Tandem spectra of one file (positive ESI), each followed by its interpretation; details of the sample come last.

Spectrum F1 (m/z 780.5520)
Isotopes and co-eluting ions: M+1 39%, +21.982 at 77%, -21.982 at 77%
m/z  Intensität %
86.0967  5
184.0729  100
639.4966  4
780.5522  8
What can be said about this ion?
Ion formula probably C42H80NNaO8P+. Likely class: Glycerophospholipids. Another ion of the same compound would help confirm this. Confidence 0.85. Retention time: 6.4 min. CE 25.
Annotated peaks: 86.0967 C5H12N+ | 780.5522 C42H80NNaO8P+ precursor

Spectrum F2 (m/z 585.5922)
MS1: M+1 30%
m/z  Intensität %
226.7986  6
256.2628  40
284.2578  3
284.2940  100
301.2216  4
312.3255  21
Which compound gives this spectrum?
Tentative formulas, best first: C36H77N2O3+ (73% of fragment height). If right, neutral C36H76N2O3, [M+H]+. If C36H77N2O3+: fragment formulas: 312.3255 C20H42NO+, 284.2940 C18H38NO+, 256.2628 C16H34NO+. Retention time: 6.4 min. CE 25.

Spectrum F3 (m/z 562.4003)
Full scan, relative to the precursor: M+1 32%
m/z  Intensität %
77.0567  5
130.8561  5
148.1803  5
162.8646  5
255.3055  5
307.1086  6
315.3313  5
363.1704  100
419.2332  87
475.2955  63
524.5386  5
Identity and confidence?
Tentative formulas, best first: C35H52N3O3+ (71% of fragment height). Retention time: 6.4 min. CE 25.

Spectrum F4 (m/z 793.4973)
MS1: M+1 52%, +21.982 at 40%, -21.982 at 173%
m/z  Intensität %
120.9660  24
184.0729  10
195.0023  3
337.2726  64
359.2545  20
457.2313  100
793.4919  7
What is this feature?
C42H75NaO10P+; most likely C42H75O10P as [M+Na]+. No structure assigned. Likely class: Glycerophospholipids. Confidence 0.74. Retention time: 6.4 min. CE 25.
Annotated peaks: 184.0729 C9H12O4+• | 337.2726 C19H38NaO3+ | 359.2545 C21H36NaO3+ | 457.2313 C21H39NaO7P+ | 793.4919 C42H75NaO10P+ precursor

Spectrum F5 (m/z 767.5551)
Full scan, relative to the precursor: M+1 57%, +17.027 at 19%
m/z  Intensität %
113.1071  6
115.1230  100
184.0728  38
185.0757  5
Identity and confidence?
Low-mass fragments fit 115.1230 C6H15N2+, 113.1071 C6H13N2+. Retention time: 6.7 min. CE 25.

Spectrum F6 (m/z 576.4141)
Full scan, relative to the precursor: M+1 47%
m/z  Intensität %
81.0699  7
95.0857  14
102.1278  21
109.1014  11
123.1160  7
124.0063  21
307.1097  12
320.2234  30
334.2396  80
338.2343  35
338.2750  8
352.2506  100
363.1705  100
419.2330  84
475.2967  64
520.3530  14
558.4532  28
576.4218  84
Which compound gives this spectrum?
Losses from the precursor: C4H8 to 520.3530. Low-mass fragments fit 109.1014 C8H13+, 102.1278 C6H16N+, 95.0857 C7H11+, 81.0699 C6H9+. Retention time: 6.7 min. CE 25.

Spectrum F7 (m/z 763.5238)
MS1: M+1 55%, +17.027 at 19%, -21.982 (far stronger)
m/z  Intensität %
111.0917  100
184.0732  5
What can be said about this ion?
Ion formula C42H77NaO8P+; adduct and structure open. Another ion of the same compound would help confirm this. Some main peaks are unassigned, so the spectrum may be mixed. Retention time: 6.8 min. CE 25.

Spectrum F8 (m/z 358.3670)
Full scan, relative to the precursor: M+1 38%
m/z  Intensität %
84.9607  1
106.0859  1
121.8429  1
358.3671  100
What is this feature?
Ion formula probably C22H48NO2+. Retention time: 6.8 min. CE 25.

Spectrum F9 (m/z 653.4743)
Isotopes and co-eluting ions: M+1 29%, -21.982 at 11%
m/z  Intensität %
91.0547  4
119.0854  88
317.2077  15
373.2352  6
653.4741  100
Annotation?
C39H66NaO6+; most likely C39H66O6 as [M+Na]+. No structure assigned. A better scan would help confirm this. Confidence 0.82. Retention time: 7.0 min. CE 25.
Annotated peaks: 91.0547 C7H7+ | 119.0854 C9H11+ | 317.2077 C18H30NaO3+ | 373.2352 C21H34NaO4+ | 653.4741 C39H66NaO6+ precursor

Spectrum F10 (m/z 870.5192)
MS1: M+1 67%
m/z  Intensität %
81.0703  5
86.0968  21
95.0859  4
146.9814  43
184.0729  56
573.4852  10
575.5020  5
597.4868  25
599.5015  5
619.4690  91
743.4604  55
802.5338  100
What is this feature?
Low-mass fragments fit 86.0968 C5H12N+, 81.0703 C6H9+. Retention time: 7.2 min. CE 25.

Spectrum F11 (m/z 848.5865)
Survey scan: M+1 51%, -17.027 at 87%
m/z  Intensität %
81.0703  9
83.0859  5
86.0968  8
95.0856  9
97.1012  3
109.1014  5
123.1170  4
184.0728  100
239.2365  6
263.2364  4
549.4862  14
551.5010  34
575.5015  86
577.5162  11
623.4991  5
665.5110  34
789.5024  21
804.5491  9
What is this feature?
Low-mass fragments fit 95.0856 C7H11+, 86.0968 C5H12N+, 83.0859 C6H11+, 81.0703 C6H9+. Retention time: 7.3 min. CE 25.

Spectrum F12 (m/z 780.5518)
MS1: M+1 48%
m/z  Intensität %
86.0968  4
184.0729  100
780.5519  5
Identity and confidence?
Ion formula probably C42H80NNaO8P+. Likely class: Glycerophospholipids. Another ion of the same compound would help confirm this. Confidence 0.88. Retention time: 7.3 min. CE 25.

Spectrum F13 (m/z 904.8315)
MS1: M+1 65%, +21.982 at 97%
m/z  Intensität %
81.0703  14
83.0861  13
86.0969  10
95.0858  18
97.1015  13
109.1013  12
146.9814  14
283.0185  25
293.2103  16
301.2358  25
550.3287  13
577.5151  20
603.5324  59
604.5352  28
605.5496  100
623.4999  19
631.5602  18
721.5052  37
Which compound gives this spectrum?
Ion formula C57H110NO6+; adduct and structure open. Retention time: 7.3 min. CE 25.

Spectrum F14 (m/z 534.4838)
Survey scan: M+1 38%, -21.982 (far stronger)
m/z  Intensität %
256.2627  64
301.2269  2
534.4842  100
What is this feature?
Ion formula C32H65NNaO3+; adduct and structure open. Another ion of the same compound would help confirm this. Retention time: 7.4 min. CE 25.

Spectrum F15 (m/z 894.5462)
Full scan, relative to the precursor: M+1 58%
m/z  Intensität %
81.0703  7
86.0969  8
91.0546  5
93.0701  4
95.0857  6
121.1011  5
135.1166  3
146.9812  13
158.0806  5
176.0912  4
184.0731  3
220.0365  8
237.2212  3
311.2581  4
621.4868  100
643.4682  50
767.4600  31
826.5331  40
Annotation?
Low-mass fragments fit 121.1011 C9H13+, 95.0857 C7H11+, 86.0969 C5H12N+, 81.0703 C6H9+. Retention time: 7.4 min. CE 25.

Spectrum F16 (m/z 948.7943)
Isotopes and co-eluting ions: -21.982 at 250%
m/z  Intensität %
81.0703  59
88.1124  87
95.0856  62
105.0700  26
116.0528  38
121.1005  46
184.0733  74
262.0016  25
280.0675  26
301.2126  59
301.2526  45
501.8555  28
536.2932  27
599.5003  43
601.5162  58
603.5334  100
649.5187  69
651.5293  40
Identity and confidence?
Low-mass fragments fit 105.0700 C8H9+, 95.0856 C7H11+, 88.1124 C5H14N+, 81.0703 C6H9+. Retention time: 7.4 min. CE 25.

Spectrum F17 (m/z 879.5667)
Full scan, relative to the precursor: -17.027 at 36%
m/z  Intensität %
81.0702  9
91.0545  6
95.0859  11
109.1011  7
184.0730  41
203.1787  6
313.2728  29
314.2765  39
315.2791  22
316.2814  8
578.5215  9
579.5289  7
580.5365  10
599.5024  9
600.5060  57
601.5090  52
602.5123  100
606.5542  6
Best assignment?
Ion formula probably C52H81NO8P+. The selected precursor is its M+1 isotope peak. Confidence 0.66. Retention time: 7.5 min. CE 25.

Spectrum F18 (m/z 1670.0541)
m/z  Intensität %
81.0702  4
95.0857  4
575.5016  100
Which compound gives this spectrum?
Ion formula C86H159O26P2+; adduct and structure open. Another ion of the same compound would help confirm this. Some main peaks are unassigned, so the spectrum may be mixed. Retention time: 7.7 min. CE 25.

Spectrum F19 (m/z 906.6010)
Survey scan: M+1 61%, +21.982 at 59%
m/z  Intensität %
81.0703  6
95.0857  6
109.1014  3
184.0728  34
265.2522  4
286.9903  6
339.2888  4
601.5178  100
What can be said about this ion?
Low-mass fragments fit 95.0857 C7H11+, 81.0703 C6H9+. Retention time: 7.7 min. CE 25.

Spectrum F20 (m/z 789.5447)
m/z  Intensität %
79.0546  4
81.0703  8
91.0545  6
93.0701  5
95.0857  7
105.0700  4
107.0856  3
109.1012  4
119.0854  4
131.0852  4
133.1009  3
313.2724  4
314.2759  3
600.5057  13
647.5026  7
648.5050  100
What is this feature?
Ion formula probably C42H79NO10P+. The selected precursor is its M+1 isotope peak. The spectrum may be mixed. Retention time: 7.8 min. CE 25.

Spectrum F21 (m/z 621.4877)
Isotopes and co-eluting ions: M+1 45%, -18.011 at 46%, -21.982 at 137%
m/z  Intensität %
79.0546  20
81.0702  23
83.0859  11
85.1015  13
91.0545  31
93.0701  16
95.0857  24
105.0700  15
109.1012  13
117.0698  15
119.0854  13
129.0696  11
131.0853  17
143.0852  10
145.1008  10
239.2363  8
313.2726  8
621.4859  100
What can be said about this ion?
Low-mass fragments fit 145.1008 C11H13+, 143.0852 C11H11+, 131.0853 C10H11+, 129.0696 C10H9+, 119.0854 C9H11+, 117.0698 C9H9+, 109.1012 C8H13+, 105.0700 C8H9+, 95.0857 C7H11+, 93.0701 C7H9+, 91.0545 C7H7+, 85.1015 C6H13+, 83.0859 C6H11+, 81.0702 C6H9+, 79.0546 C6H7+. Possible markers: 91.0545 (benzyl or tropylium). Retention time: 7.9 min. CE 25.

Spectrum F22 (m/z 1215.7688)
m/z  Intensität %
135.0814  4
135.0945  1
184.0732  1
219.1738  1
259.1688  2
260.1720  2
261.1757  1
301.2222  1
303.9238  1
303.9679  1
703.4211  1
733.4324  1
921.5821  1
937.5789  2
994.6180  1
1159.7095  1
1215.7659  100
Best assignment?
Losses from the precursor: C4H8 to 1159.7095. Low-mass fragments fit 135.0814 C9H11O+. Retention time: 8.1 min. CE 25.

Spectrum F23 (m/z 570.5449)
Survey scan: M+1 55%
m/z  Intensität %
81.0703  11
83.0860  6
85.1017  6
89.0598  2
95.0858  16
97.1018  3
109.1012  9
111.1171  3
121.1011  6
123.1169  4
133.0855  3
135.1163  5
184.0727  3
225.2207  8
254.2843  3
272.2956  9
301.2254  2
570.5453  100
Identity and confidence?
Ion formula probably C35H72NO4+. The call may need more than this one scan. Confidence 0.80. Retention time: 8.2 min. CE 25.
Annotated peaks: 81.0703 C6H9+ | 83.0860 C6H11+ | 85.1017 C6H13+ | 95.0858 C7H11+ | 97.1018 C7H13+ | 109.1012 C8H13+ | 111.1171 C8H15+ | 121.1011 C9H13+ | 123.1169 C9H15+ | 135.1163 C10H15+ | 225.2207 C15H29O+ | 254.2843 C17H36N+ | 272.2956 C17H38NO+ | 570.5453 C35H72NO4+ precursor

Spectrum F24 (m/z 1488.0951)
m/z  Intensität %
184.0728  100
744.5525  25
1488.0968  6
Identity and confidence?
Ion formula probably C82H157N2O16P2+. Retention time: 8.3 min. CE 25.
Annotated peaks: 184.0728 C5H15NO4P+ | 1488.0968 C82H157N2O16P2+ precursor

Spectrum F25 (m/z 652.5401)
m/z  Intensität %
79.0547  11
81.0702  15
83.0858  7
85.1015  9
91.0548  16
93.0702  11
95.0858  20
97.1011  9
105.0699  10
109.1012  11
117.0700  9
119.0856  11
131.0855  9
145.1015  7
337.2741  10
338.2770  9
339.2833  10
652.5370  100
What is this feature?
Low-mass fragments fit 145.1015 C11H13+, 131.0855 C10H11+, 119.0856 C9H11+, 117.0700 C9H9+, 109.1012 C8H13+, 105.0699 C8H9+, 97.1011 C7H13+, 95.0858 C7H11+, 93.0702 C7H9+, 91.0548 C7H7+, 85.1015 C6H13+, 83.0858 C6H11+, 81.0702 C6H9+, 79.0547 C6H7+. Possible markers: 91.0548 (benzyl or tropylium). Retention time: 8.4 min. CE 25.

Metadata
Organism: Mus musculus
MS platform: Thermo Q Exactive Plus Orbitrap
Material: liver
Genotype: wild type
Treatment: 24 h fasting, no NAC
Method: positive mode, reversed phase C18
Sample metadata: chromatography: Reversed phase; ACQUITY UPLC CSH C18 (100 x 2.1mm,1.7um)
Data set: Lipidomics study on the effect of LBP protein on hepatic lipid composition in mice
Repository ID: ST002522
